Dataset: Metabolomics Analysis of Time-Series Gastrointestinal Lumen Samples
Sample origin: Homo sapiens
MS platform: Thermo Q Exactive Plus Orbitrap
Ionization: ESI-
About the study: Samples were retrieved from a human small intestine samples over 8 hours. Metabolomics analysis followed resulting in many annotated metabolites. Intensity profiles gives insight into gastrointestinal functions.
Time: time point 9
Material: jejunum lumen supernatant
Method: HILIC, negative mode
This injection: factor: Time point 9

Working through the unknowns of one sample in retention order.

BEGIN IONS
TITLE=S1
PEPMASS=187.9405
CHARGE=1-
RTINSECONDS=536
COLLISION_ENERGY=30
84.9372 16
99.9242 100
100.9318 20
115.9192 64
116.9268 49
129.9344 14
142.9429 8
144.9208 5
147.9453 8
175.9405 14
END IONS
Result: Likely inorganic or metal-containing ion. Estimated probability 0.80.

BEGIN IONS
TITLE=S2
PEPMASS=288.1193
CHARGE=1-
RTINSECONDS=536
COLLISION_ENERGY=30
71.0269 9
88.0387 16 C3H6NO2-
102.0546 39 C4H8NO2-
122.8903 8
128.0337 83 C5H6NO3-
141.0656 18 C6H9N2O2-
146.0439 12 C5H8NO4-
158.0928 12 C6H12N3O2-
159.0760 100 C6H11N2O3-
181.0609 30 C8H9N2O3-
244.1305 19
246.1737 10
253.0789 9 C11H13N2O5- (H2O + NH3 lost)
288.1192 75 precursor
END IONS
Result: Best ion formula, uncertain: C11H18N3O6-. Estimated probability 0.64.

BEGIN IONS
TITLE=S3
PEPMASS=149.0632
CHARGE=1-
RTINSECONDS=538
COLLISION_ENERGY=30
59.0124 15 C2H3O2- (C4H10S lost)
105.0734 100 C5H13S- (CO2 lost)
129.0399 5
130.0464 26
131.0336 5
131.0528 15 C6H11OS- (H2O lost)
149.0631 27 precursor
END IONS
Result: Best ion formula, uncertain: C6H13O2S-. This scan alone may not settle the call. Estimated probability 0.75.

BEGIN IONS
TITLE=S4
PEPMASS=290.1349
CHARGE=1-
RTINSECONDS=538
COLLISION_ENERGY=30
74.0232 76 C2H4NO2-
101.0702 21 C4H9N2O-
127.0491 6 C5H7N2O2-
158.0918 55 C6H12N3O2-
171.0766 6 C7H11N2O3-
199.9951 7
202.0823 77 C7H12N3O4- (C4H8O2 lost)
246.1087 100
290.1350 34 precursor
END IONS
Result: C11H20N3O6-; most likely C11H21N3O6 as [M-H]-. No structure assigned. Estimated probability 0.99.
Chance of each structure for C11H21N3O6 [M-H]-: Thr-Ala-Thr, CC(NC(=O)C(N)C(C)O)C(=O)NC(C(=O)O)C(C)O, p=0.12; Ala-Thr-Thr, CC(N)C(=O)NC(C(=O)NC(C(=O)O)C(C)O)C(C)O, p=0.07; other, p=0.81

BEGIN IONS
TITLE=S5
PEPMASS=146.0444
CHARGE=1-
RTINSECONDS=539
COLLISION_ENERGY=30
96.0489 24
102.0548 100 C4H8NO2- (CO2 lost)
123.8337 23
128.0344 35 C5H6NO3- (H2O lost)
END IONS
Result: [M-H]- of C5H9NO4; a weak lead is glutamic acid, NC(CCC(=O)O)C(=O)O or something close to it. Estimated probability 0.52.
Chance of each structure for C5H9NO4 [M-H]-: glutamic acid, NC(CCC(=O)O)C(=O)O, p=0.47; other, p=0.53

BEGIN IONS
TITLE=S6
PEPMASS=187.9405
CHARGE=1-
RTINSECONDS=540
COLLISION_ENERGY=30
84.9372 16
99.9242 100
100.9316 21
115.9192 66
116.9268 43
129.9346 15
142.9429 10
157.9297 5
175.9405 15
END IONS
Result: Likely inorganic or metal-containing ion. Estimated probability 0.80.

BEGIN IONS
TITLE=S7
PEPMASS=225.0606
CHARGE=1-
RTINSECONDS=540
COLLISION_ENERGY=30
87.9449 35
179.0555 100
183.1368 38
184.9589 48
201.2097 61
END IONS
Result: Best ion formula, uncertain: C7H13O8-. Some main peaks are unassigned, so the spectrum may be mixed.

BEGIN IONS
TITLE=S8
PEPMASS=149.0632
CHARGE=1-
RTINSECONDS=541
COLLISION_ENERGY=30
59.0123 52 C2H3O2- (C4H10S lost)
85.0280 11 C4H5O2- (C2H8S lost)
105.0733 100 C5H13S- (CO2 lost)
130.0468 16
149.0635 35 precursor
END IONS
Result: Best ion formula, uncertain: C6H13O2S-. This scan alone may not settle the call. Estimated probability 0.75.

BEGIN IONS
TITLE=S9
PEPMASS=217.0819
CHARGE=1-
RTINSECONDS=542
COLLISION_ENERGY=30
87.0546 10 C3H7N2O-
88.0389 100 C3H6NO2-
128.0340 32 C5H6NO3- (C3H7NO2 lost)
129.1017 11 C6H13N2O- (C2O4 lost)
149.0638 20
155.0818 8 C7H11N2O2- (CH2O3 lost)
173.0915 46 C7H13N2O3- (CO2 lost)
199.0705 39 C8H11N2O4- (H2O lost)
217.0820 60 precursor
END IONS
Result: [M-H]- of C8H14N2O5; probably Alanine glutamate, CC(N)C(=O)NC(CCC(=O)O)C(=O)O or a near isomer. Likely class: Carboxylic acids and derivatives. Estimated probability 0.75.
Chance of each structure for C8H14N2O5 [M-H]-: Alanine glutamate, CC(N)C(=O)NC(CCC(=O)O)C(=O)O, p=0.75; other, p=0.25

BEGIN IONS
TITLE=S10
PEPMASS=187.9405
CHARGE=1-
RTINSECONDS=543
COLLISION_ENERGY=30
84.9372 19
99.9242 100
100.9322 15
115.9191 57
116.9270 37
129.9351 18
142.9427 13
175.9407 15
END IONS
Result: Likely inorganic or metal-containing ion. Estimated probability 0.80.

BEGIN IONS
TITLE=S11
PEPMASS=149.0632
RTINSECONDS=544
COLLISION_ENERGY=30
59.0123 86 C2H3O2- (C4H10S lost)
85.9902 17
95.0959 16
102.8622 17
105.0733 100 C5H13S- (CO2 lost)
123.1465 17
130.0454 19
131.0340 16
131.0529 21 C6H11OS- (H2O lost)
END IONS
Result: Best ion formula, uncertain: C6H13O2S-. This scan alone may not settle the call. Estimated probability 0.75. The spectrum may be mixed.

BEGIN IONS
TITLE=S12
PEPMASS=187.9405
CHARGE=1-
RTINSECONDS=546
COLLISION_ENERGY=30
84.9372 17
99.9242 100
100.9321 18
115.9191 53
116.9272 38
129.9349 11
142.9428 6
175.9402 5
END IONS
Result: Likely inorganic or metal-containing ion. Estimated probability 0.80.

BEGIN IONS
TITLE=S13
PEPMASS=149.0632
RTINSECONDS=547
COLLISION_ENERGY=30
51.0068 17
59.0123 100 C2H3O2- (C4H10S lost)
85.0280 17 C4H5O2- (C2H8S lost)
105.0734 89 C5H13S- (CO2 lost)
130.0464 18
END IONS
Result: Best ion formula, uncertain: C6H13O2S-. This scan alone may not settle the call. Estimated probability 0.75. The spectrum may be mixed.

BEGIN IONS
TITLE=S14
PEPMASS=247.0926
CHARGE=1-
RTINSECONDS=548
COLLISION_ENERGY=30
73.0391 15 C2H5N2O-
74.0232 30 C2H4NO2-
102.0545 48 C4H8NO2-
115.0860 19 C5H11N2O-
118.0493 58 C4H8NO3-
128.0337 79 C5H6NO3-
141.0652 15 C6H9N2O2-
146.0443 13 C5H8NO4-
159.0760 68 C6H11N2O3- (C3H4O3 lost)
179.0544 21 C6H11O6- (C3H4N2 lost)
185.0551 48 C7H9N2O4- (C2H6O2 lost)
203.0661 19 C7H11N2O5- (C2H4O lost)
229.0816 23 C9H13N2O5- (H2O lost)
247.0924 100 precursor
END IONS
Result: [M-H]- of C9H16N2O6; a weak lead is Thr-Glu, CC(O)C(N)C(=O)NC(CCC(=O)O)C(=O)O or something close to it. Estimated probability 0.66.
Chance of each structure for C9H16N2O6 [M-H]-: Thr-Glu, CC(O)C(N)C(=O)NC(CCC(=O)O)C(=O)O, p=0.66; other, p=0.34

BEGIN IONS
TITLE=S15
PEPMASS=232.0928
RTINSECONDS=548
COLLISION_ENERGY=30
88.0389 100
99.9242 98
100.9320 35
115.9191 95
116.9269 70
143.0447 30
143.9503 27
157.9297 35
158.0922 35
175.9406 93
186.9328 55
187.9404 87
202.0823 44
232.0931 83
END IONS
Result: C8H14N3O5-; most likely C8H15N3O5 as [M-H]-. No structure assigned. Some main peaks are unassigned, so the spectrum may be mixed. The spectrum may be mixed.

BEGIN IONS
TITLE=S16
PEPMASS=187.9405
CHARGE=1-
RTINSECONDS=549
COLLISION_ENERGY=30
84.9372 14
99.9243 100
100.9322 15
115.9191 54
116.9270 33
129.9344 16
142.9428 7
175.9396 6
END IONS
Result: Likely inorganic or metal-containing ion. Estimated probability 0.80.

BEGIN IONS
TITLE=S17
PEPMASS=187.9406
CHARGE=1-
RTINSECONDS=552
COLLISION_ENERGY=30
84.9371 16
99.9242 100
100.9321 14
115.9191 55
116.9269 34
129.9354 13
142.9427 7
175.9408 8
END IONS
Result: Likely inorganic or metal-containing ion. Estimated probability 0.80.

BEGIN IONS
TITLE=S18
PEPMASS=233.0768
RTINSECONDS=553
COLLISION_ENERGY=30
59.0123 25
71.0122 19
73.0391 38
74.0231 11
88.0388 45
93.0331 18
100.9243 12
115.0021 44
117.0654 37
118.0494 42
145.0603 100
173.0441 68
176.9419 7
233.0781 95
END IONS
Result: Tentative formulas, best first: C8H13N2O6- (88% of fragment height). If right, neutral C8H14N2O6, [M-H]-. Assuming C8H13N2O6-: fragments: 173.0441 C7H9O5-, 145.0603 C5H9N2O3-, 118.0494 C4H8NO3-, 117.0654 C4H9N2O2-, 115.0021 C4H3O4-, 93.0331 C6H5O-, 88.0388 C3H6NO2-, 74.0231 C2H4NO2-, 73.0391 C2H5N2O-, 71.0122 C3H3O2-, 59.0123 C2H3O2-. The spectrum may be mixed.

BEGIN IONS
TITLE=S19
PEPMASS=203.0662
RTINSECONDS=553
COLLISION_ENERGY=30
73.0392 21 C2H5N2O-
74.0232 100 C2H4NO2-
87.0549 4 C3H7N2O-
88.0387 9 C3H6NO2-
102.0546 36 C4H8NO2-
115.0862 35 C5H11N2O- (C2O4 lost)
128.0337 62 C5H6NO3- (C2H5NO2 lost)
141.0653 28 C6H9N2O2- (CH2O3 lost)
146.0442 5 C5H8NO4- (C2H3NO lost)
159.0763 53 C6H11N2O3- (CO2 lost)
185.0557 55 C7H9N2O4- (H2O lost)
203.0663 47 precursor
END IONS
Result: [M-H]- of C7H12N2O5; probably glycyl-glutamate, NCC(=O)NC(CCC(=O)O)C(=O)O or a near isomer. Likely class: Carboxylic acids and derivatives. Estimated probability 0.77.
Chance of each structure for C7H12N2O5 [M-H]-: glycyl-glutamate, NCC(=O)NC(CCC(=O)O)C(=O)O, p=0.77; other, p=0.23

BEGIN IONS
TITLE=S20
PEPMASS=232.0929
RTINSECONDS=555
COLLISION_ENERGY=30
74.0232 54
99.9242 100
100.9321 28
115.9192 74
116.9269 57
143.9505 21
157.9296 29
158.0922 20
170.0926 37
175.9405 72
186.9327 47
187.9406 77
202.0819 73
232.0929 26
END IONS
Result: C8H14N3O5-; most likely C8H15N3O5 as [M-H]-. No structure assigned. Some main peaks are unassigned, so the spectrum may be mixed. The spectrum may be mixed.

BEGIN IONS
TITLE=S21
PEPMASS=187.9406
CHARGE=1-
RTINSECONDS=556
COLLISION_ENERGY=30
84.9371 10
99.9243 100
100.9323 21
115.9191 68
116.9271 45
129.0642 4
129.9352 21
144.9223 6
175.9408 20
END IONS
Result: Likely inorganic or metal-containing ion. Estimated probability 0.80.

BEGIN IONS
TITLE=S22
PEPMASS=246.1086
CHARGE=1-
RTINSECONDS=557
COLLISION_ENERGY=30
73.0392 23 C2H5N2O-
101.9594 4
127.0496 31 C5H7N2O2-
128.0341 5 C5H6NO3-
140.0815 60 C6H10N3O-
145.0603 59 C5H9N2O3-
158.0927 20 C6H12N3O2- (C3H4O3 lost)
184.0714 55 C7H10N3O3- (C2H6O2 lost)
195.0013 4
202.0820 100 C7H12N3O4- (C2H4O lost)
228.0985 5
246.1090 96 precursor
END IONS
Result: [M-H]- of C9H17N3O5; a weak lead is H-thr-gln-oh, CC(O)C(N)C(=O)NC(CCC(N)=O)C(=O)O or something close to it. Likely class: Carboxylic acids and derivatives. Estimated probability 0.68.
Chance of each structure for C9H17N3O5 [M-H]-: H-thr-gln-oh, CC(O)C(N)C(=O)NC(CCC(N)=O)C(=O)O, p=0.68; Glutaminyl-threonine, CC(O)C(NC(=O)C(N)CCC(N)=O)C(=O)O, p=0.04; other, p=0.28

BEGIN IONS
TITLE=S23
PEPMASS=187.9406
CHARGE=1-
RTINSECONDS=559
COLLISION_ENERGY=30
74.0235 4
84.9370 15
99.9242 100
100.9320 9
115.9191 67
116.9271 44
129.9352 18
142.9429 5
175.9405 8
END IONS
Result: Likely inorganic or metal-containing ion. Estimated probability 0.80.

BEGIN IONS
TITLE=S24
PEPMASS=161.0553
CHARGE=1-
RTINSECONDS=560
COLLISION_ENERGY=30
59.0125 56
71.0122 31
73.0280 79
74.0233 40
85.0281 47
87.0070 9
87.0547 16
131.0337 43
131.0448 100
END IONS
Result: Losses from the precursor: CH2O to 131.0448. Fragments with one fitting formula: 87.0547 C3H7N2O-, 87.0070 C3H3O3-, 85.0281 C4H5O2-, 74.0233 C2H4NO2-, 73.0280 C3H5O2-, 71.0122 C3H3O2-, 59.0125 C2H3O2-. The spectrum may be mixed.

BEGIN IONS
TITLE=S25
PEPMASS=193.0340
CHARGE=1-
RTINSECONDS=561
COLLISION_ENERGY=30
59.0123 92 C2H3O2-
71.0123 48 C3H3O2-
72.9915 92 C2HO3-
73.0279 31 C3H5O2-
83.0122 5 C4H3O2-
85.0279 57 C4H5O2-
89.0228 18 C3H5O3-
95.0123 13 C5H3O2- (CH6O5 lost)
101.0229 26 C4H5O3- (C2H4O4 lost)
103.0020 22 C3H3O4- (C3H6O3 lost)
113.0228 100 C5H5O3- (CH4O4 lost)
131.0333 12 C5H7O4- (CH2O3 lost)
133.0127 8 C4H5O5- (C2H4O2 lost)
193.0342 18 precursor
END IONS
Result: [M-H]- of C6H10O7; a weak lead is 2,3,4,5-tetrahydroxy-6-oxohexanoic acid, O=CC(O)C(O)C(O)C(O)C(=O)O or something close to it. Likely class: Organooxygen compounds. Estimated probability 0.63.
Chance of each structure for C6H10O7 [M-H]-: 2,3,4,5-tetrahydroxy-6-oxohexanoic acid, O=CC(O)C(O)C(O)C(O)C(=O)O, p=0.63; Glucuronic acid, O=C(O)C1OC(O)C(O)C(O)C1O, p=0.15; 2,3,4-trihydroxy-3-(hydroxymethyl)-5-oxopentanoic acid, O=CC(O)C(O)(CO)C(O)C(=O)O, p=0.04; other, p=0.18

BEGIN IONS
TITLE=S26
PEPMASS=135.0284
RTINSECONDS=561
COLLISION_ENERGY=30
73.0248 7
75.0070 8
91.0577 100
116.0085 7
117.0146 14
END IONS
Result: Best ion formula, uncertain: C4H7O5-. This scan alone may not settle the call. Some main peaks are unassigned, so the spectrum may be mixed. The spectrum may be mixed.

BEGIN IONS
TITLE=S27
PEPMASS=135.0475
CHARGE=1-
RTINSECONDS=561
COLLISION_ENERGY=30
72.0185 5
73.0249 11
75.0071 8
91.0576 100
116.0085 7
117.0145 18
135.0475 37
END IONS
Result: Losses from the precursor: CO2 to 91.0576. Tentative formulas, best first: C5H11O2S- (32% of fragment height).

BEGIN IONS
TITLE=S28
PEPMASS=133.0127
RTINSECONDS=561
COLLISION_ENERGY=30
71.0123 58 C3H3O2- (CH2O3 lost)
94.0533 26
115.0028 100 C4H3O4- (H2O lost)
END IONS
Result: Best ion formula, uncertain: C4H5O5-. This scan alone may not settle the call. Estimated probability 0.90.

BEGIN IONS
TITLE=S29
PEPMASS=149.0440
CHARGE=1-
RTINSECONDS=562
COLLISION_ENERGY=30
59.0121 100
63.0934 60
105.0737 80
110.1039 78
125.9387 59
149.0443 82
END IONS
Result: Composition C5H9O5-; not identified further. This scan alone may not settle the call. Some main peaks are unassigned, so the spectrum may be mixed.
